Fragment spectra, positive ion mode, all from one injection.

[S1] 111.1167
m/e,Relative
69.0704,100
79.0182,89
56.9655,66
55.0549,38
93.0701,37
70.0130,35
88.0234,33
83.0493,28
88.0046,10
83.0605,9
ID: The ion is C8H15+. This scan alone may not settle the call. Eluted at 434 s.

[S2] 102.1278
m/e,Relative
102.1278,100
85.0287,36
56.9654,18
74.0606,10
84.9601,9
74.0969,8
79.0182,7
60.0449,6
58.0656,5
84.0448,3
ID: C6H16N+; most likely C6H15N as [M+H]+. No structure assigned. Eluted at 434 s.

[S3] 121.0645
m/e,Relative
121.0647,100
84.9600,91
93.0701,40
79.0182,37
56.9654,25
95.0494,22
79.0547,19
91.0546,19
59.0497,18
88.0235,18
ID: The ion is C8H9O+. Eluted at 435 s.

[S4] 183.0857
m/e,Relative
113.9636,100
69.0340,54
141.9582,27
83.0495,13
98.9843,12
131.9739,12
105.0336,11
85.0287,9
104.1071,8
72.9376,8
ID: The ion is C6H15O6+. Some main peaks are unassigned, so the spectrum may be mixed. Eluted at 435 s.

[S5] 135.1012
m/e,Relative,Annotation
73.0653,100,C4H9O+ (C2H6O2 lost)
89.0600,20,C4H9O2+ (C2H6O lost)
69.0340,19,C4H5O+ (C2H10O2 lost)
57.0341,7,C3H5O+ (C3H10O2 lost)
107.0494,6,
59.0497,3,
73.0288,2,
95.0494,2,
74.0687,2,
117.0909,1,
ID: Likely 2-(2-Ethoxyethoxy)ethanol, CCOCCOCCO (C6H14O3, [M+H]+). Class: Organooxygen compounds. Eluted at 438 s.
Structure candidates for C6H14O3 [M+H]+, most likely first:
- 2-(2-Ethoxyethoxy)ethanol, CCOCCOCCO, p=77%
- something else, p=23%

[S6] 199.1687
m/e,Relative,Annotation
69.0704,100,C5H9+ (C7H14O2 lost)
111.1168,52,C8H15+ (C4H8O2 lost)
74.0969,25,
69.0340,9,C4H5O+ (C8H18O lost)
83.0860,8,C6H11+ (C6H12O2 lost)
107.0858,8,C8H11+ (C4H12O2 lost)
121.1010,6,C9H13+ (C3H10O2 lost)
163.1481,4,C12H19+ (2 H2O lost)
81.0703,4,
55.0549,4,
ID: C12H23O2+; most likely C12H22O2 as [M+H]+. No structure assigned. Eluted at 438 s.

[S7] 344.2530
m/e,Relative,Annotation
86.0968,100,C5H12N+
185.1643,94,C10H21N2O+ (C7H13NO3 lost)
72.0813,49,C4H10N+
231.1694,13,C11H23N2O3+ (C6H11NO lost)
186.1678,7,
199.1798,7,C11H23N2O+ (C6H11NO3 lost)
213.1595,6,C11H21N2O2+ (C6H13NO2 lost)
70.0655,5,C4H8N+
87.0999,3,
132.1015,2,
ID: [M+H]+ of C17H33N3O4; a weak lead is Val-Leu-Ile, CCC(C)C(NC(=O)C(CC(C)C)NC(=O)C(N)C(C)C)C(=O)O or something close to it. Class: Polypeptides. Eluted at 438 s.
Structure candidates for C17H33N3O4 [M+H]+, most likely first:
- Val-Ile-Ile, CCC(C)C(NC(=O)C(NC(=O)C(N)C(C)C)C(C)CC)C(=O)O, p=6%
- Val-Ile-Leu, CCC(C)C(NC(=O)C(N)C(C)C)C(=O)NC(CC(C)C)C(=O)O, p=4%
- Val-Leu-Ile, CCC(C)C(NC(=O)C(CC(C)C)NC(=O)C(N)C(C)C)C(=O)O, p=3%
- something else, p=87%

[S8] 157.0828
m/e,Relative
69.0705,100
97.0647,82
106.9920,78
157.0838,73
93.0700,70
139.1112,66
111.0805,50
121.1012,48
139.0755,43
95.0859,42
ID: Tentative composition C6H14NaO3+. This scan alone may not settle the call. Some main peaks are unassigned, so the spectrum may be mixed. Eluted at 440 s.

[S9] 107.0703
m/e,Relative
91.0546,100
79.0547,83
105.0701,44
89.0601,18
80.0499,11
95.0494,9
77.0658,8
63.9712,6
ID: The ion is C4H11O3+. This scan alone may not settle the call. Some main peaks are unassigned, so the spectrum may be mixed. Eluted at 441 s.

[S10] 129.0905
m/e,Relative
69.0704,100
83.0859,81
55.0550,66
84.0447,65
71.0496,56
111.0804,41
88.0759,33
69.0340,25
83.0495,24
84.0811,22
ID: Neutral losses: H2O to 111.0804, CH2O2 to 83.0859, C2H6O to 83.0495, C2H4O2 to 69.0704. By mass alone: 111.0804 C7H11O+, 88.0759 C4H10NO+, 84.0811 C5H10N+, 84.0447 C4H6NO+, 83.0859 C6H11+, 83.0495 C5H7O+, 71.0496 C4H7O+, 69.0704 C5H9+, 69.0340 C4H5O+. Commonly read as 84.0811 (lysine or pipecolate immonium), 84.0447 (glutamate or glutamine fragment), though other structures fit. Eluted at 444 s.

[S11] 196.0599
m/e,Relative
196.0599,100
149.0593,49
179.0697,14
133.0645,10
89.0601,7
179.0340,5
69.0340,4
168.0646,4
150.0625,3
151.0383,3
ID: Tentative composition C9H10NO4+. Eluted at 445 s.

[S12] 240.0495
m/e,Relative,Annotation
224.0546,100,
196.0599,66,C9H10NO4+ (CO2 lost)
222.0391,52,C10H8NO5+ (H2O lost)
177.0178,20,C9H5O4+ (CH5NO2 lost)
69.0340,6,C4H5O+ (C6H5NO5 lost)
195.0282,5,C9H7O5+ (CH3NO lost)
197.0631,5,
222.0752,4,
179.0332,4,C9H7O4+ (CH3NO2 lost)
126.0184,4,C5H4NO3+ (C5H6O3 lost)
ID: Tentative composition C10H10NO6+. Eluted at 445 s.
Structure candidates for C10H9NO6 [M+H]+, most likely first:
- DCPG, NC(C(=O)O)c1ccc(C(=O)O)c(C(=O)O)c1, p=18%
- something else, p=82%

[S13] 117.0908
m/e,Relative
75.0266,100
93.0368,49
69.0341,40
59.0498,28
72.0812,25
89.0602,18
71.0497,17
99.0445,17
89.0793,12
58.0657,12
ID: C6H13O2+; most likely C6H12O2 as [M+H]+. No structure assigned. Some main peaks are unassigned, so the spectrum may be mixed. Eluted at 447 s.

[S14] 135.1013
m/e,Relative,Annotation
73.0653,100,C4H9O+ (C2H6O2 lost)
89.0600,21,C4H9O2+ (C2H6O lost)
69.0340,10,C4H5O+ (C2H10O2 lost)
59.0498,6,C3H7O+ (C3H8O2 lost)
107.0493,5,
95.0495,5,
57.0341,4,
74.0686,3,
117.0909,1,
73.0288,1,
ID: Likely 2-(2-Ethoxyethoxy)ethanol, CCOCCOCCO (C6H14O3, [M+H]+). Class: Organooxygen compounds. Eluted at 448 s.
Structure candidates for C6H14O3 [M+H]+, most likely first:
- 2-(2-Ethoxyethoxy)ethanol, CCOCCOCCO, p=77%
- something else, p=23%

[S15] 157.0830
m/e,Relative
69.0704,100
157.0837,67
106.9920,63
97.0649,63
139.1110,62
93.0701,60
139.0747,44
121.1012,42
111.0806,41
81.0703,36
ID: Tentative composition C6H14NaO3+. This scan alone may not settle the call. Some main peaks are unassigned, so the spectrum may be mixed. Eluted at 450 s.

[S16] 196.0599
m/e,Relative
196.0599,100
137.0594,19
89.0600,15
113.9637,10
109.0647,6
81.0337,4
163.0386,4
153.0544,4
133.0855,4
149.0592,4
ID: Tentative composition C9H10NO4+. Eluted at 454 s.

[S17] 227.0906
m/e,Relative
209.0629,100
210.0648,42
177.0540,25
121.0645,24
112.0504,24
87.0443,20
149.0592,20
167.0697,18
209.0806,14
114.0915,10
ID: The ion is C11H15O5+. Eluted at 454 s.

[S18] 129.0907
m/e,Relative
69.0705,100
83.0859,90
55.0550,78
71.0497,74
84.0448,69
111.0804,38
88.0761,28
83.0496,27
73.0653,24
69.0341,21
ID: Neutral losses: H2O to 111.0804, CH2O2 to 83.0859, C2H6O to 83.0496, C2H4O2 to 69.0705. By mass alone: 111.0804 C7H11O+, 88.0761 C4H10NO+, 84.0448 C4H6NO+, 83.0859 C6H11+, 83.0496 C5H7O+, 73.0653 C4H9O+, 71.0497 C4H7O+, 69.0705 C5H9+, 69.0341 C4H5O+. Commonly read as 84.0448 (glutamate or glutamine fragment), though other structures fit. Eluted at 455 s.

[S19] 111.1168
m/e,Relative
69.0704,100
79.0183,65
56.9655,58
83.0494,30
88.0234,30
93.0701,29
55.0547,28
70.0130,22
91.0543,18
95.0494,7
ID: The ion is C8H15+. This scan alone may not settle the call. Eluted at 456 s.

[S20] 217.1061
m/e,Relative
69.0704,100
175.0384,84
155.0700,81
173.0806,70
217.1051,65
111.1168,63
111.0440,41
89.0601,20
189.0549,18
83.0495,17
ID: By mass alone: 155.0700 C8H11O3+, 111.1168 C8H15+, 111.0440 C6H7O2+, 89.0601 C4H9O2+, 83.0495 C5H7O+, 69.0704 C5H9+. Commonly read as 89.0601 (polyethylene glycol unit), though other structures fit. Eluted at 458 s.

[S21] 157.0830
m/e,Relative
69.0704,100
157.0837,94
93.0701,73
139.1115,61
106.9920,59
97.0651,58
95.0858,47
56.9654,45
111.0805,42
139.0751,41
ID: Tentative composition C6H14NaO3+. This scan alone may not settle the call. Some main peaks are unassigned, so the spectrum may be mixed. Eluted at 462 s.

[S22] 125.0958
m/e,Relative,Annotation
125.0958,100,C8H13O+ (precursor)
97.0285,57,
107.0857,48,C8H11+ (H2O lost)
79.0548,40,C6H7+ (C2H6O lost)
83.0496,30,C5H7O+ (C3H6 lost)
97.0651,27,C6H9O+ (C2H4 lost)
108.0447,19,
81.0704,18,C6H9+ (C2H4O lost)
55.0549,18,C4H7+ (C4H6O lost)
69.0340,17,C4H5O+ (C4H8 lost)
ID: The ion is C8H13O+. May be an in-source fragment. Eluted at 462 s.

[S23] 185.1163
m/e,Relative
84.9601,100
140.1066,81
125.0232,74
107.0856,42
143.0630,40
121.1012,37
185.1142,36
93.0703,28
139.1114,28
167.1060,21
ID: The ion is C10H17O3+. This scan alone may not settle the call. Some main peaks are unassigned, so the spectrum may be mixed. Eluted at 463 s.

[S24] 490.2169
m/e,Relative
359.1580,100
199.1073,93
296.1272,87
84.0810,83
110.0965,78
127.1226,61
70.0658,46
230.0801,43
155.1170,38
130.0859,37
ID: Tentative formulas, best first: C24H32N3O8+ (100% of fragment height). By mass alone: 127.1226 C7H15N2+, 110.0965 C7H12N+, 84.0810 C5H10N+, 70.0658 C4H8N+. Commonly read as 84.0810 (lysine or pipecolate immonium), 70.0658 (proline immonium), though other structures fit. Eluted at 463 s.

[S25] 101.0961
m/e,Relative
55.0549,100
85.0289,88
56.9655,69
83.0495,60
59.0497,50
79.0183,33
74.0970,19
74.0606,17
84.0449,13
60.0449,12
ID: The ion is C6H13O+. This scan alone may not settle the call. Eluted at 463 s.

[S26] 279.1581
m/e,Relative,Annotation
149.0228,100,C8H5O3+ (C8H18O lost)
262.1064,16,
57.0705,8,C4H9+
219.0645,8,
261.0749,8,
150.0262,5,
191.0695,4,C11H11O3+ (C5H12O lost)
161.0592,3,
135.0437,3,
218.0805,3,
ID: C16H23O4+; most likely C16H22O4 as [M+H]+. No structure assigned. Class: Benzene and substituted derivatives. Eluted at 466 s.
Structure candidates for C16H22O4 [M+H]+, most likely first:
- Dibutyl phthalate, CCCCOC(=O)c1ccccc1C(=O)OCCCC, p=39%
- Diisobutyl phthalate, CC(C)COC(=O)c1ccccc1C(=O)OCC(C)C, p=7%
- Octyl hydrogen phthalate, CCCCCCCCOC(=O)c1ccccc1C(=O)O, p=5%
- something else, p=49%

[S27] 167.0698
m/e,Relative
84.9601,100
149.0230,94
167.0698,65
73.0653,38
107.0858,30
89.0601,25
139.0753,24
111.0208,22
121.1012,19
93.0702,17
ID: C9H11O3+; most likely C9H10O3 as [M+H]+. No structure assigned. Some main peaks are unassigned, so the spectrum may be mixed. Eluted at 467 s.

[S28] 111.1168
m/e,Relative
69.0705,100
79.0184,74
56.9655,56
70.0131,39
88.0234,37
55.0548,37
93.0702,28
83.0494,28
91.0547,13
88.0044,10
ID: Tentative composition C8H15+. This scan alone may not settle the call. Eluted at 468 s.

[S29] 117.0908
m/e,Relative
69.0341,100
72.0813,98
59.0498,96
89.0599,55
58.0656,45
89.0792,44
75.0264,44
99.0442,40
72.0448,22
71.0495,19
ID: The ion is C6H13O2+. Some main peaks are unassigned, so the spectrum may be mixed. Eluted at 469 s.

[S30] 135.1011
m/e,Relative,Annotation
73.0653,100,C4H9O+ (C2H6O2 lost)
89.0601,19,C4H9O2+ (C2H6O lost)
69.0340,12,C4H5O+ (C2H10O2 lost)
79.0548,8,
107.0495,8,
59.0498,7,C3H7O+ (C3H8O2 lost)
95.0494,4,
107.0858,3,
57.0342,3,
125.0596,2,
ID: Likely 2-(2-Ethoxyethoxy)ethanol, CCOCCOCCO (C6H14O3, [M+H]+). Class: Organooxygen compounds. Eluted at 470 s.
Structure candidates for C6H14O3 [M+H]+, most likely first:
- 2-(2-Ethoxyethoxy)ethanol, CCOCCOCCO, p=77%
- something else, p=23%

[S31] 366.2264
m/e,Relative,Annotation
304.1896,100,C18H26NO3+ (C2H6O2 lost)
305.1929,32,
131.0852,16,C10H11+
133.0280,13,C8H5O2+
231.1372,12,C15H19O2+ (C5H13NO3 lost)
72.0813,9,C4H10N+
118.0861,7,C5H12NO2+
145.1008,6,C11H13+
161.0593,6,C10H9O2+
149.0592,4,C9H9O2+
ID: Tentative composition C20H32NO5+. Eluted at 471 s.
Structure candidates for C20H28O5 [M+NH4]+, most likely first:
- CC=C(C)C(=O)OC1CCC2(C)C3=C(COC3=O)CC(O)C2C1(C)C, p=7%
- CC=C(C)C(=O)OC1CCC2(C)CC3OC(=O)C(C)=C3CC2C1(C)O, p=5%
- something else, p=88%

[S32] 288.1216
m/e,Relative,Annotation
288.1223,100,C16H18NO4+ (precursor)
119.0856,63,C9H11+ (C7H7NO4 lost)
235.1693,34,
135.0802,23,C9H11O+ (C7H7NO3 lost)
109.1014,23,C8H13+ (C8H5NO4 lost)
147.1165,21,C11H15+ (C5H3NO4 lost)
107.0493,21,C7H7O+ (C9H11NO3 lost)
107.0857,19,C8H11+ (C8H7NO4 lost)
253.1794,19,
217.1584,18,
ID: Tentative composition C16H18NO4+. Eluted at 471 s.

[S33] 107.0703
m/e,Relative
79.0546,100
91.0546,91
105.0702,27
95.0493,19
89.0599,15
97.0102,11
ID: The ion is C4H11O3+. This scan alone may not settle the call. Eluted at 473 s.

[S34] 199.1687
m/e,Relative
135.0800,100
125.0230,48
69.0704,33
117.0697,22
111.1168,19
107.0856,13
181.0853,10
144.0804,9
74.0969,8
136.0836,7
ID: C12H23O2+; most likely C12H22O2 as [M+H]+. No structure assigned. Some main peaks are unassigned, so the spectrum may be mixed. Eluted at 474 s.

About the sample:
The study covers: Bacteria, Fungi
Mass spectrometer: Q Exactive Plus
Sample: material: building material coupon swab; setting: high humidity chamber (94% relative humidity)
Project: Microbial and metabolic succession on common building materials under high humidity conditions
